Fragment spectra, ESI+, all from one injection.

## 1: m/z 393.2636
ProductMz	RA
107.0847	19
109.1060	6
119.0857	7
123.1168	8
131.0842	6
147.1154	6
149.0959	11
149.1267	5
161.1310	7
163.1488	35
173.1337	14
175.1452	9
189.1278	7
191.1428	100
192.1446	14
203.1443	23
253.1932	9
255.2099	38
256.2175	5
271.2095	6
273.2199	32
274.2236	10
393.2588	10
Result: C23H37O5+; most likely C23H36O5 as [M+H]+. No structure assigned. A better scan would help confirm this. tR 6.6 min.
Annotated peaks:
- 107.0847 C8H11+
- 119.0857 C9H11+
- 123.1168 C9H15+
- 149.0959 C10H13O+
- 163.1488 C12H19+
- 189.1278 C13H17O+
- 191.1428 C13H19O+
- 255.2099 C19H27+
- 273.2199 C19H29O+
- 393.2588 C23H37O5+ (precursor)

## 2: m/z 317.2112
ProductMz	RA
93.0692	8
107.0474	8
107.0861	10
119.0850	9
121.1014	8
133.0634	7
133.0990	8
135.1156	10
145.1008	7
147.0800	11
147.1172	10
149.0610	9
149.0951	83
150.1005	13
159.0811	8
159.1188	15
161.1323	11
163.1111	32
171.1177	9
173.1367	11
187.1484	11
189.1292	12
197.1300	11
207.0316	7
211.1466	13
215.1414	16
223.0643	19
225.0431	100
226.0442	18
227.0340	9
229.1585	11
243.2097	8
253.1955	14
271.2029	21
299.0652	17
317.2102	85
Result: C20H29O3+; most likely C20H28O3 as [M+H]+. No structure assigned. tR 6.6 min.

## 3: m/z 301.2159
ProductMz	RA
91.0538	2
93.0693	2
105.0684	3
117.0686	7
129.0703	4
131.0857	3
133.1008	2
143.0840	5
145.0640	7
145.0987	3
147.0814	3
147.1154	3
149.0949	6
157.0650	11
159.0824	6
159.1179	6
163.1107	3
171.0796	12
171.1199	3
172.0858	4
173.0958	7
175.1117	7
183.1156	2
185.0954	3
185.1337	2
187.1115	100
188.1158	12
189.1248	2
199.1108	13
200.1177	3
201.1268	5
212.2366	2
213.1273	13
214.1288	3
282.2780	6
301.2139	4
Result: C20H29O2+; most likely C20H28O2 as [M+H]+. No structure assigned. Likely class: Prenol lipids. tR 6.9 min.
Annotated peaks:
- 145.0640 C10H9O+
- 149.0949 C10H13O+
- 157.0650 C11H9O+
- 171.0796 C12H11O+
- 173.0958 C12H13O+
- 175.1117 C12H15O+
- 187.1115 C13H15O+
- 199.1108 C14H15O+
- 201.1268 C14H17O+
- 213.1273 C15H17O+
- 301.2139 C20H29O2+ (precursor)
Chance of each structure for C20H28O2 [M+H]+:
- 7-oxodehydroabietinol, CC(C)c1ccc2c(c1)C(=O)CC1C(C)(CO)CCCC21C 24%
- not listed 76%

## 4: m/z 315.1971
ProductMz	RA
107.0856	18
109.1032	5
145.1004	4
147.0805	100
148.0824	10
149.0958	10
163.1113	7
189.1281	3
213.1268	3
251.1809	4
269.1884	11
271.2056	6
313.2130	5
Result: C20H27O3+; most likely C20H26O3 as [M+H]+. No structure assigned. tR 7.0 min.
Annotated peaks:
- 107.0856 C8H11+
- 145.1004 C11H13+
- 147.0805 C10H11O+
- 149.0958 C10H13O+
- 163.1113 C11H15O+
- 269.1884 C19H25O+
- 271.2056 C19H27O+
Chance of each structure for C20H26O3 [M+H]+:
- CC(C)c1ccc2c(c1)C(=O)CC1C(C)(C(=O)O)CCCC21C 30%
- C=C(C)c1ccc2c(c1)CCC1C(C)(CCCC1(C)C(=O)O)O2 4%
- 12-Oxograndiflorenic acid, C=C1CC23CCC4C(C)(C(=O)O)CCCC4(C)C2=CC(=O)C1C3 3%
- not listed 63%

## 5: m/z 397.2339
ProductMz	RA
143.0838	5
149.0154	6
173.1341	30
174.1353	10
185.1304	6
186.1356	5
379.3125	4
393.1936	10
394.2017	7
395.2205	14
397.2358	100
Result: C23H34NaO4+; most likely C23H34O4 as [M+Na]+. No structure assigned. tR 7.1 min.

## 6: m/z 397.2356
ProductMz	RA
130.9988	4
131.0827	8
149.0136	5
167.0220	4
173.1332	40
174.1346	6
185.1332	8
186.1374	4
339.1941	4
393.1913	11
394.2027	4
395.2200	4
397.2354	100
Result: C23H34NaO4+; most likely C23H34O4 as [M+Na]+. No structure assigned. tR 7.2 min.
Annotated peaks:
- 173.1332 C13H17+
- 185.1332 C14H17+
- 397.2354 C23H34NaO4+ (precursor)
Chance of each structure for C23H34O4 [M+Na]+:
- Calcitroate, C=C1C(=CC=C2CCCC3(C)C2CCC3C(C)CC(=O)O)CC(O)CC1O 23%
- Digitoxigenin, CC12CCC(O)CC1CCC1C2CCC2(C)C(C3=CC(=O)OC3)CCC12O 9%
- CC1(C2CC=C3C4CC(O)C56CC5CCC6(C)C4CC(O)C32C)OCCO1 5%
- not listed 63%

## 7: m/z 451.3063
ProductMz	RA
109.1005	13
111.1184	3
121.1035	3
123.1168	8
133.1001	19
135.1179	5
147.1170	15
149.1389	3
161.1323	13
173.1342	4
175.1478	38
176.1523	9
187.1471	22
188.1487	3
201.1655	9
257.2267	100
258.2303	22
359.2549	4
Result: Ion formula probably C26H43O6+. tR 7.2 min.
Annotated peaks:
- 109.1005 C8H13+
- 123.1168 C9H15+
- 133.1001 C10H13+
- 147.1170 C11H15+
- 161.1323 C12H17+
- 175.1478 C13H19+
- 187.1471 C14H19+
- 257.2267 C19H29+
Chance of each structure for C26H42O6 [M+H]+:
- CC(C)C1=CC2=C(CC1)C1(C)CCCC(C)(C(=O)OCC(O)COCC(O)CO)C1CC2 (in silico) 15%
- not listed 85%

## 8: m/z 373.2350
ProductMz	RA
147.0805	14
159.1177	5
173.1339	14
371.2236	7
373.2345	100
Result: Ion formula probably C21H34NaO4+. tR 7.2 min.

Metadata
Source given for the study: food metagenome
Mass spectrometer: maXis
Preparation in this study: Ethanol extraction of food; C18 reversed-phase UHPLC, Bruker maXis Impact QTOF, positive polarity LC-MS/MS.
Extract: ethanol
Material: Candy_NFS
Method: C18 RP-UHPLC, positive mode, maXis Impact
Dataset: GFOP - Food - Plate23 candy complex
Keywords: Global FoodOmics, GFOP, food, candy, complex foods, metabolome
